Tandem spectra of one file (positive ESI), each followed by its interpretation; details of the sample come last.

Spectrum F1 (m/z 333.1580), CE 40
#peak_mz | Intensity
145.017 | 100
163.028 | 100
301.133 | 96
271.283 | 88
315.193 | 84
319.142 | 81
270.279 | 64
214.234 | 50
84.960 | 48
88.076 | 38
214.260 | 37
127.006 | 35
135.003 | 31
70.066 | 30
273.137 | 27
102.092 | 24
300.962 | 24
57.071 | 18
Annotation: Precursor loses CH4O to 301.133. By mass alone: 102.092 C5H12NO+, 88.076 C4H10NO+, 70.066 C4H8N+, 57.071 C4H9+. Possible markers: 70.066 (proline immonium). No formula scored well. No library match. The spectrum may be mixed. Eluted at 6.9 min.

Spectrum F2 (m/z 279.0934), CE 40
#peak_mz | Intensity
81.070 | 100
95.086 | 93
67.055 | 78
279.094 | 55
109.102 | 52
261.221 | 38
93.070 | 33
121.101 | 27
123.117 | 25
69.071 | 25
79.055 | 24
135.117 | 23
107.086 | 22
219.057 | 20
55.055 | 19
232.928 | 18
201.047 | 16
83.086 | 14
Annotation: The ion is C18H16OP+. The spectrum may be mixed. Eluted at 6.9 min.

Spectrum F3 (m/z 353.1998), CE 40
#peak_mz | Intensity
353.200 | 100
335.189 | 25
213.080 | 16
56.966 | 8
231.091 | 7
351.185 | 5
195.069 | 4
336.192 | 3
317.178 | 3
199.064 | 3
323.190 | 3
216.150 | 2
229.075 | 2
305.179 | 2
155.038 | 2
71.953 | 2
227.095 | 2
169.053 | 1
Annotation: Probably not a sample metabolite as such: calcium adduct ion, CaC18H33O4+. (p = 0.55). Eluted at 6.9 min.

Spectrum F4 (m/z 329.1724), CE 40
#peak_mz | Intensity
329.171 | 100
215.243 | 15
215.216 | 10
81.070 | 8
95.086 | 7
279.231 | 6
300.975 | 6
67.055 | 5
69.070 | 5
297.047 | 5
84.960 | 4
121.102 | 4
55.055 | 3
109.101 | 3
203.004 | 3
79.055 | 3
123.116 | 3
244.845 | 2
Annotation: By mass alone: 121.102 C9H13+, 109.101 C8H13+, 95.086 C7H11+, 81.070 C6H9+, 79.055 C6H7+, 69.070 C5H9+, 67.055 C5H7+, 55.055 C4H7+. No formula scored well. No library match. Eluted at 6.9 min.

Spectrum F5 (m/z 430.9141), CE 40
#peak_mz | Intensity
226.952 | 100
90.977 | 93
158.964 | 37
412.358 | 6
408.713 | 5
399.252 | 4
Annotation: Likely inorganic or metal-containing ion. (p = 0.80). Eluted at 6.9 min.

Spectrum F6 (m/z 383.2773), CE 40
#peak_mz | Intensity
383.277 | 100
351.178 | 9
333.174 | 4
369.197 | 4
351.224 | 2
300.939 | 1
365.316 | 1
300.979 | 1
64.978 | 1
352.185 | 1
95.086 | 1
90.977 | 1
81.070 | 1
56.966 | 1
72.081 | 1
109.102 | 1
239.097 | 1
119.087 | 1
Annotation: By mass alone: 119.087 C9H11+, 109.102 C8H13+, 95.086 C7H11+, 81.070 C6H9+, 72.081 C4H10N+. No formula scored well. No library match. Eluted at 6.9 min.

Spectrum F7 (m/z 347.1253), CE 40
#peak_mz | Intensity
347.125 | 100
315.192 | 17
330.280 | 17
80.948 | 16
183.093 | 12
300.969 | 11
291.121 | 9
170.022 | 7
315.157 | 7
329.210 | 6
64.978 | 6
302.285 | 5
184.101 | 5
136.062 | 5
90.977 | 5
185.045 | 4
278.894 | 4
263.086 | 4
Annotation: By mass alone: 136.062 C5H6N5+. Possible markers: 136.062 (protonated adenine). No formula scored well. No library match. The spectrum may be mixed. Eluted at 6.9 min.

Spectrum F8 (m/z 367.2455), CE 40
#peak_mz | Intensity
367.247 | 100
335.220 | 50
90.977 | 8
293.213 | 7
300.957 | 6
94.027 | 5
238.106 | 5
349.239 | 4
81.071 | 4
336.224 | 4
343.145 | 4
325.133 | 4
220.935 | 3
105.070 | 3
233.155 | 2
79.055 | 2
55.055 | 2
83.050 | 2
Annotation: Precursor loses CH4O to 335.220. By mass alone: 105.070 C8H9+, 81.071 C6H9+. No formula scored well. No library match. The spectrum may be mixed. Eluted at 6.9 min.

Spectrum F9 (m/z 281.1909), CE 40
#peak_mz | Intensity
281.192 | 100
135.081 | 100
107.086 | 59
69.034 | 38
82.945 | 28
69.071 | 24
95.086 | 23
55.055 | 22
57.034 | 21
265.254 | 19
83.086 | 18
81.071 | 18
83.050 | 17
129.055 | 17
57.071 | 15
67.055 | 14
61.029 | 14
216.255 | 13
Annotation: By mass alone: 107.086 C8H11+, 95.086 C7H11+, 83.086 C6H11+, 83.050 C5H7O+, 81.071 C6H9+, 69.071 C5H9+, 69.034 C4H5O+, 67.055 C5H7+, 61.029 C2H5O2+, 57.071 C4H9+, 57.034 C3H5O+, 55.055 C4H7+. Tentative formulas, best first: C20H25O+ (74% of fragment height). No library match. The spectrum may be mixed. Eluted at 6.9 min.

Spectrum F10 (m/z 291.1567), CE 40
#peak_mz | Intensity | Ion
291.157 | 100 | C15H24NaO4+ precursor
259.167 | 36 | 
90.977 | 13 | 
81.070 | 10 | C6H9+
273.185 | 9 | 
93.070 | 9 | C7H9+
57.071 | 7 | C4H9+
79.055 | 7 | C6H7+
105.070 | 6 | C8H9+
55.055 | 6 | C4H7+
95.086 | 6 | C7H11+
101.060 | 6 | C5H9O2+
109.102 | 5 | C8H13+
69.071 | 5 | C5H9+
135.081 | 5 | C9H11O+
84.960 | 5 | 
222.938 | 5 | 
119.086 | 5 | C9H11+
Annotation: Likely formula C15H24O4 ([M+Na]+, ion C15H24NaO4+). (p = 0.84) The spectrum may be mixed. Eluted at 6.9 min.

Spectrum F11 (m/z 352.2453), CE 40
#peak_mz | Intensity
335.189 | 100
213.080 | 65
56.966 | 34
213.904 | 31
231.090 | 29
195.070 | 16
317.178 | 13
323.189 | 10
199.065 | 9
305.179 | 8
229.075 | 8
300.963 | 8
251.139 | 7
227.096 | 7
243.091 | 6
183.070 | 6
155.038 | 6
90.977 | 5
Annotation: Tentative composition C18H35NNaO4+. Another ion of the same compound would help confirm this. Some main peaks are unassigned, so the spectrum may be mixed. Eluted at 6.9 min.

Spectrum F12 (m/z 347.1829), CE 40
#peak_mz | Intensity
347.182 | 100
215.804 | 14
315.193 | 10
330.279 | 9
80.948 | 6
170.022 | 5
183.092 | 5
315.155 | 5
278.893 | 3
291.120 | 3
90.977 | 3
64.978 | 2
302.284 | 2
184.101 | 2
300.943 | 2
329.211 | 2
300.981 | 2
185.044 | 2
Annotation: No formula scored well. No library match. The spectrum may be mixed. Eluted at 6.9 min.

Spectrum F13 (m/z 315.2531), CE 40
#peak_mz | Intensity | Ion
279.232 | 100 | C18H31O2+ (2 H2O lost)
95.086 | 98 | C7H11+
81.070 | 88 | C6H9+
67.055 | 59 | C5H7+
109.101 | 42 | C8H13+
297.242 | 32 | C18H33O3+ (H2O lost)
216.933 | 31 | 
261.221 | 30 | 
93.070 | 25 | C7H9+
121.101 | 25 | C9H13+
301.058 | 24 | 
123.117 | 23 | C9H15+
107.086 | 22 | C8H11+
69.071 | 21 | C5H9+
55.055 | 21 | C4H7+
135.116 | 21 | C10H15+
83.086 | 17 | C6H11+
79.055 | 15 | C6H7+
Annotation: Tentatively the lipid FA 18:1;O2 (C18H34O4, [M+H]+). (p = 0.53). Eluted at 6.9 min.

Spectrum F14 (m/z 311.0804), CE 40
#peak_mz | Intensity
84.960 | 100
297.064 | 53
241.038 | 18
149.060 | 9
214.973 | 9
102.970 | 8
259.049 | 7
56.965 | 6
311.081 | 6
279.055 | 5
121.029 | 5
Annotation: Probably not a sample metabolite as such: calcium adduct ion, CaC13H19O6+. (p = 0.69) The spectrum may be mixed. Eluted at 6.8 min.

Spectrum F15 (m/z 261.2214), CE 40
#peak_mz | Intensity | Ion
261.221 | 100 | C18H29O+ precursor
98.097 | 61 | 
93.070 | 19 | C7H9+
121.101 | 19 | C9H13+
81.070 | 15 | C6H9+
243.211 | 14 | C18H27+ (H2O lost)
95.086 | 14 | C7H11+
79.055 | 13 | C6H7+
67.055 | 12 | C5H7+
135.117 | 11 | C10H15+
107.086 | 10 | C8H11+
147.117 | 10 | C11H15+
91.055 | 10 | C7H7+
133.101 | 9 | C10H13+
161.133 | 9 | C12H17+
105.070 | 8 | C8H9+
114.092 | 8 | 
119.086 | 8 | C9H11+
Annotation: The ion is C18H29O+. (p = 1.00) The spectrum may be mixed. Eluted at 6.9 min.

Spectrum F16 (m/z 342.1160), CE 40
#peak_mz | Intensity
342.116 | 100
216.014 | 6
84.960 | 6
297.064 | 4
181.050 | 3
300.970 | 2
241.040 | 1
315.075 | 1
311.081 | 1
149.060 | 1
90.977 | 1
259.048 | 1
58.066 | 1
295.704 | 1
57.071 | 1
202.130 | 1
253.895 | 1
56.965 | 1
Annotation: By mass alone: 58.066 C3H8N+, 57.071 C4H9+. No formula scored well. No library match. Eluted at 6.9 min.

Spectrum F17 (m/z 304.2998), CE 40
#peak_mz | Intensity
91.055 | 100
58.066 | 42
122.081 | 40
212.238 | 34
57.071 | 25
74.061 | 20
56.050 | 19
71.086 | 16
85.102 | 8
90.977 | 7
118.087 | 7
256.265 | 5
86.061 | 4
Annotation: By mass alone: 91.055 C7H7+, 85.102 C6H13+, 74.061 C3H8NO+, 71.086 C5H11+, 58.066 C3H8N+, 57.071 C4H9+, 56.050 C3H6N+. Possible markers: 91.055 (benzyl or tropylium). No formula scored well. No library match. The spectrum may be mixed. Eluted at 6.9 min.

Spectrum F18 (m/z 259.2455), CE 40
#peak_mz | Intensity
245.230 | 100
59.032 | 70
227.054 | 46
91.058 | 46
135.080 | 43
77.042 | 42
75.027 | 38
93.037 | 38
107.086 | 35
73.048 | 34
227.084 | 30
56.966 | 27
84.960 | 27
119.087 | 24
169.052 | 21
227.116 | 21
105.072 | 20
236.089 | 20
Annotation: No formula scored well. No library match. The spectrum may be mixed. Eluted at 6.9 min.

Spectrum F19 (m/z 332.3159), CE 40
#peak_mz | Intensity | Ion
332.316 | 100 | C19H42NO3+ precursor
270.279 | 40 | C17H36NO+ (C2H6O2 lost)
88.076 | 15 | C4H10NO+
102.092 | 9 | C5H12NO+
70.066 | 8 | C4H8N+
301.133 | 5 | 
145.017 | 5 | 
57.071 | 5 | C4H9+
163.028 | 4 | 
319.142 | 4 | 
135.003 | 4 | 
315.193 | 3 | 
271.282 | 3 | 
314.305 | 3 | C19H40NO2+ (H2O lost)
84.960 | 2 | 
71.086 | 2 | C5H11+
124.937 | 2 | 
127.007 | 2 | 
Annotation: Likely formula C19H41NO3 ([M+H]+, ion C19H42NO3+). Likely class: Organonitrogen compounds. (p = 0.88) The spectrum may be mixed. Eluted at 6.9 min.
Structure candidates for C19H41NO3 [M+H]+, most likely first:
  20% CCCCCCCCCCCCCN(CCO)CCOCCO (in silico)
  80% not listed

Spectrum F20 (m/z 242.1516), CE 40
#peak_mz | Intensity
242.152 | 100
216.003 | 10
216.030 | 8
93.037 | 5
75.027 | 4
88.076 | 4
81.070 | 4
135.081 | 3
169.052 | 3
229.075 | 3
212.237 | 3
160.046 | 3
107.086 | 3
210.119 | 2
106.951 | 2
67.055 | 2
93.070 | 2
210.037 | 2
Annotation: By mass alone: 135.081 C9H11O+, 107.086 C8H11+, 93.070 C7H9+, 88.076 C4H10NO+, 81.070 C6H9+, 67.055 C5H7+. No formula scored well. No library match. Eluted at 6.9 min.

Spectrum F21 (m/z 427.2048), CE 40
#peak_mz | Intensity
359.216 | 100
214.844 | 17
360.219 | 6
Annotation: No formula scored well. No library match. The spectrum may be mixed. Eluted at 6.9 min.

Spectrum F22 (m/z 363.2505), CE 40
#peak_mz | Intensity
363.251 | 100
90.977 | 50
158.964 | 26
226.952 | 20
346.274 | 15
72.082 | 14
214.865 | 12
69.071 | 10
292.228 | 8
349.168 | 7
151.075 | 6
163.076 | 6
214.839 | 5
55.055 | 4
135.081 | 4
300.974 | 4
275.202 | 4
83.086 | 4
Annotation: The ion is C20H36NaO4+. Another ion of the same compound would help confirm this. The spectrum may be mixed. Eluted at 6.9 min.

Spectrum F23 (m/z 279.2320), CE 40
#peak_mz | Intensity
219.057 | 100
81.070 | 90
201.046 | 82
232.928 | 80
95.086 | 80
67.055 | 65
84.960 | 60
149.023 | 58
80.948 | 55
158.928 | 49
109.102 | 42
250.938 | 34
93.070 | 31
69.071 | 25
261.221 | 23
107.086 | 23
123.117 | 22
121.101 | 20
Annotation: The ion is C18H31O2+. The spectrum may be mixed. Eluted at 6.9 min.

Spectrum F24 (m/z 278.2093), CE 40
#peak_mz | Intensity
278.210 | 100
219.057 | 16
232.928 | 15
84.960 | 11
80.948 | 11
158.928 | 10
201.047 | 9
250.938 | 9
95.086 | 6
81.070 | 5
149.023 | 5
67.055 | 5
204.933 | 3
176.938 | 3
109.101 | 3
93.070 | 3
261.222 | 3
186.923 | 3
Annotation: By mass alone: 109.101 C8H13+, 95.086 C7H11+, 81.070 C6H9+, 67.055 C5H7+. No formula scored well. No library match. Eluted at 6.9 min.

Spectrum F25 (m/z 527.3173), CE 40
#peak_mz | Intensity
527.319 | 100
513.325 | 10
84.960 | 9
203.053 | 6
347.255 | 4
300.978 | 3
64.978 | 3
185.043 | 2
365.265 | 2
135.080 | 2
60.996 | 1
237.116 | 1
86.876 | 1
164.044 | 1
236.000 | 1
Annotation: The ion is C26H48NaO9+. This scan alone may not settle the call. Eluted at 6.9 min.

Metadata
Source: Triticum aestivum
Acquired on: Thermo Q Exactive HF-X Orbitrap
Run details: extract: 80% methanol; strain: Zhengmai 7698; material: grain; method: positive polarity, C18; cultivar: ZM7698; chromatography: Reversed phase; Thermo Hypersil GOLD C18 (100 x 2.1mm, 1.9um)
Data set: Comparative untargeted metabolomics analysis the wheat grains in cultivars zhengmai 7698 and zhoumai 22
